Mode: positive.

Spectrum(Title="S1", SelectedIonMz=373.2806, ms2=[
    (84.079, 541, "C5H10N+"),
    (86.096, 317, "C5H12N+"),
    (110.067, 72),
    (112.085, 69),
    (127.086, 79, "C6H11N2O+"),
    (129.101, 999, "C6H13N2O+"),
    (136.074, 386),
    (144.083, 77),
    (155.081, 156, "C7H11N2O2+"),
    (185.125, 75),
    (189.119, 78),
    (197.123, 87, "C5H17N4O4+ loss of C13H20"),
    (197.161, 131),
    (227.162, 71),
    (233.126, 153),
    (242.183, 314, "C12H24N3O2+ loss of C6H13NO2"),
    (245.126, 73, "C9H17N4O4+ loss of C9H20"),
    (261.123, 192),
    (273.162, 70),
    (279.135, 141),
    (371.229, 104),
    (373.281, 938, "C18H37N4O4+ precursor")
])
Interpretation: Tentatively Leu-Lys-Leu, CC(C)CC(N)C(=O)NC(CCCCN)C(=O)NC(CC(C)C)C(=O)O or a related isomer (C18H36N4O4, [M+H]+). Retention time: 1.6 min.

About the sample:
Source given for the study: Escherichia coli
MS platform: maXis 4G
Material: culture supernatant
Medium: tryptic soy broth
Extract: solid-phase extraction, methanol eluate
Project: AMG Bloom Attack
